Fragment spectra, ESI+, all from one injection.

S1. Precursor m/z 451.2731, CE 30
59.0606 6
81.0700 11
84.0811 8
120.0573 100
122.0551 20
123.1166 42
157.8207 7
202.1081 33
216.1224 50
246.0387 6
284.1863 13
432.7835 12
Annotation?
Low-mass fragments fit 123.1166 C9H15+, 81.0700 C6H9+, 59.0606 C2H7N2+. The spectrum may be mixed. Retention 4.2 min.

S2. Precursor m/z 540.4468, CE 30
80.9580 19
84.0806 21
88.1117 23
89.0595 100
102.0911 44
104.0396 17
110.9227 17
119.0853 33 C9H11+
123.1167 48 C9H15+
133.0858 96
202.1083 39
216.1241 22
232.9558 19
327.2012 32 C14H31O8+
337.6623 20
485.2838 22
Which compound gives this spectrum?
Ion formula probably C28H62NO8+. The spectrum may be mixed. Retention 4.2 min.

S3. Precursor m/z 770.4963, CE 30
184.0521 4
184.0731 100 C5H15NO4P+
185.0748 3
192.9822 2
306.8207 2
Identity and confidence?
Likely the lipid PS 35:4 (C41H72NO10P, [M+H]+). Retention 4.2 min.

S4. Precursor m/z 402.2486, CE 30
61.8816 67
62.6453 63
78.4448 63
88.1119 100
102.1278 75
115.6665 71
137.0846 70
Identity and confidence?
Ion formula probably C20H36NO7+. This scan alone may not settle the call. Much of the strong signal is not assigned to this ion. The spectrum may be mixed. Retention 4.2 min.

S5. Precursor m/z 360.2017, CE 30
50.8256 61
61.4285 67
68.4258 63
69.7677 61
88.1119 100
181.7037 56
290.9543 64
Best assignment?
Composition C17H30NO7+; not identified further. This ion alone may not settle the call. Much of the strong signal is not assigned to this ion. The spectrum may be mixed. Retention 4.2 min.

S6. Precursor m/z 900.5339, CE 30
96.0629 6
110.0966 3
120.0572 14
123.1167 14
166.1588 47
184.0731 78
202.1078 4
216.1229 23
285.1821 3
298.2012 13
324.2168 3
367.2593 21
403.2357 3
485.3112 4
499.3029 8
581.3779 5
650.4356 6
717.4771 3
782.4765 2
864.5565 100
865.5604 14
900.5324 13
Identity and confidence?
Precursor loses HCl to 864.5565. Low-mass fragments fit 166.1588 C11H20N+, 123.1167 C9H15+. Retention 4.2 min.

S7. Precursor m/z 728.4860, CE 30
86.0964 3
125.0000 1
184.0731 100 C5H15NO4P+
185.0766 2
728.4842 5 C39H71NO9P+ precursor
What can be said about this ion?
Tentatively the lipid PS O-33:4 (C39H70NO9P, [M+H]+). This scan alone may not settle the call. Retention 4.2 min.

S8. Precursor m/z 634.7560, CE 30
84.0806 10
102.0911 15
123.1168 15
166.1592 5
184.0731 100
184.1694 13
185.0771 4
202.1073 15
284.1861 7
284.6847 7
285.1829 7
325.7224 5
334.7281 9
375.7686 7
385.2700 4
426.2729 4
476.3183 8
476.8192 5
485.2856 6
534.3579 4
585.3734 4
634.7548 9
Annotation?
Low-mass fragments fit 123.1168 C9H15+, 102.0911 C5H12NO+, 84.0806 C5H10N+. The spectrum may be mixed. Retention 4.2 min.

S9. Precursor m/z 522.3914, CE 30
81.0699 6 C6H9+
86.0964 8 C5H12N+
104.1068 100 C5H14NO+
123.1168 17 C9H15+
163.8234 5
184.0736 19 C5H15NO4P+
202.1078 20
216.1230 33
285.1844 13 C19H25O2+
391.7435 6
485.2846 7
522.3929 28 C27H57NO6P+ precursor
Which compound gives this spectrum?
Likely the lipid LPC O-19:1 (C27H56NO6P, [M+H]+). The spectrum may be mixed. Retention 4.2 min.

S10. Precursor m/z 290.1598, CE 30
127.0758 31 C7H11O2+ (loss of C6H13NO4)
132.9728 22
139.1113 26 C9H15O+ (loss of C4H9NO5)
147.9249 22
168.1319 28
169.0862 100 C9H13O3+ (loss of C4H11NO3)
227.1283 49
Identity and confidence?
Ion C13H24NO6+, likely [M+NH4]+ of C13H20O6; structure open. Retention 4.2 min.

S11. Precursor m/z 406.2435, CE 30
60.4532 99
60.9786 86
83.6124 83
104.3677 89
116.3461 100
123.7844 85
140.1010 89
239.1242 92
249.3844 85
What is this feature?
Ion formula probably C19H36NO8+. This scan alone may not settle the call. Much of the strong signal is not assigned to this ion. Retention 4.2 min.

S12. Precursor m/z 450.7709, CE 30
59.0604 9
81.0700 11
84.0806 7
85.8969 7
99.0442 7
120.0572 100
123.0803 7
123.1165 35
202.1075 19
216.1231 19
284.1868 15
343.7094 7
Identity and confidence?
Low-mass fragments fit 123.1165 C9H15+, 123.0803 C8H11O+, 99.0442 C5H7O2+, 84.0806 C5H10N+, 81.0700 C6H9+, 59.0604 C2H7N2+. The spectrum may be mixed. Retention 4.2 min.

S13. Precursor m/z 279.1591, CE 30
50.8016 9
64.0222 10
78.5530 9
88.5090 8
90.4889 10
149.0232 100 C8H5O3+ (loss of C8H18O)
179.2939 10
Best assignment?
Ion C16H23O4+, likely [M+H]+ of C16H22O4; structure open. Class: Benzene and substituted derivatives. This scan alone may not settle the call. Retention 4.2 min.
Structure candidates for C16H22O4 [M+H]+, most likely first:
Dibutyl phthalate, CCCCOC(=O)c1ccccc1C(=O)OCCCC: 0.23
Diisobutyl phthalate, CC(C)COC(=O)c1ccccc1C(=O)OCC(C)C: 0.04
Octyl hydrogen phthalate, CCCCCCCCOC(=O)c1ccccc1C(=O)O: 0.04
other: 0.69

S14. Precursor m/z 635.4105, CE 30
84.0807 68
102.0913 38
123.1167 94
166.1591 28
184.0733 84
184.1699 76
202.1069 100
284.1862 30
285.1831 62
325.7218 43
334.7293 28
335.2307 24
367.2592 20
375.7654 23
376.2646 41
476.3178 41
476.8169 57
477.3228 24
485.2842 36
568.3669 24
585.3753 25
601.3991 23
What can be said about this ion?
Ion formula probably C32H61NO9P+. What was isolated is the M+1 isotope of that ion. The spectrum may be mixed. Retention 4.2 min.

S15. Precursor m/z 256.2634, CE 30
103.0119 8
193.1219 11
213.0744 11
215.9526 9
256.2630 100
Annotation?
Ion formula probably C16H34NO+. Retention 4.2 min.

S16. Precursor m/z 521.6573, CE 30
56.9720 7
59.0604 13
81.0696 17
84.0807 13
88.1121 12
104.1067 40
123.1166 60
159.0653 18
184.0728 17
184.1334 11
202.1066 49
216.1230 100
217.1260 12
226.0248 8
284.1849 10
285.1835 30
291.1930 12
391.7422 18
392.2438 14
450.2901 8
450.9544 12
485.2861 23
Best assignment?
Low-mass fragments fit 159.0653 C7H11O4+, 123.1166 C9H15+, 104.1067 C5H14NO+, 88.1121 C5H14N+, 84.0807 C5H10N+, 81.0696 C6H9+, 59.0604 C2H7N2+. The spectrum may be mixed. Retention 4.2 min.

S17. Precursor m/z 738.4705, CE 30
86.0966 3
184.0731 100 C5H15NO4P+
265.2038 2
555.3996 3
738.4745 5 C40H69NO9P+ precursor
Identity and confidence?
Ion formula probably C40H69NO9P+. This ion alone may not settle the call. Retention 4.2 min.

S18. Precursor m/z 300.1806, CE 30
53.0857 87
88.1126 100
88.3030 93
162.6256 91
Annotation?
Ion formula probably C15H26NO5+. This scan alone may not settle the call. Much of the strong signal is not assigned to this ion. The spectrum may be mixed. Retention 4.2 min.

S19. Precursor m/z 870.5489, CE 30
104.1067 1
124.9996 2
184.0733 100 C5H15NO4P+
185.0765 2
870.5474 2 C46H81NO12P+ precursor
What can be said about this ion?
Ion formula probably C46H81NO12P+. Retention 4.2 min.
Structure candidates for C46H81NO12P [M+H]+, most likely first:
CCCCCC(O)C=CC1C(=O)CC(O)C1CCCCCCC(=O)OCC(COP(=O)(O)OCC[N+](C)(C)C)OC(=O)CCCCCCCCc1oc(CCC)c(C)c1C: 0.06
CCCCCC(O)C=CC1C(=O)CC(O)C1CCCCCCC(=O)OC(COC(=O)CCCCCCCCc1oc(CCC)c(C)c1C)COP(=O)(O)OCC[N+](C)(C)C: 0.06
other: 0.88

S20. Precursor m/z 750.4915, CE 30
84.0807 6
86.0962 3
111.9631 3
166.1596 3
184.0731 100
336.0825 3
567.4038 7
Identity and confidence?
Ranked ion formulas (unconfirmed): C38H73NO11P+ 0.56. If right, neutral C38H72NO11P, [M+H]+. Assuming C38H73NO11P+: fragments: 567.4038 C36H55O5+, 184.0731 C5H15NO4P+, 84.0807 C5H10N+. Retention 4.2 min.

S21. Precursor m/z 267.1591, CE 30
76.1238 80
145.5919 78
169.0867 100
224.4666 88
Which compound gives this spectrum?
Ion formula probably C15H23O4+. This scan alone may not settle the call. Much of the strong signal is not assigned to this ion. The spectrum may be mixed. Retention 4.2 min.

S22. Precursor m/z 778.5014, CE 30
86.0966 3
104.1068 1
125.0005 1
184.0731 100 C5H15NO4P+
185.0771 3
202.1074 2
476.8172 1
Identity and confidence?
Ion formula probably C43H73NO9P+. This ion alone may not settle the call. Retention 4.2 min.

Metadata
Organism: Caenorhabditis elegans
Acquired on: Thermo Orbitrap ID-X Tribrid
Study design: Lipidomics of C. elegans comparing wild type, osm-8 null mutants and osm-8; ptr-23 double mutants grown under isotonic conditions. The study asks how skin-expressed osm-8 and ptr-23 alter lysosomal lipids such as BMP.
Sample metadata: time: day 1 adult; method: positive mode lipidomics, C18; material: whole worms (day 1 adults); genotype: wild type; medium: NGM plates with OP50, 51 mM NaCl
Dataset: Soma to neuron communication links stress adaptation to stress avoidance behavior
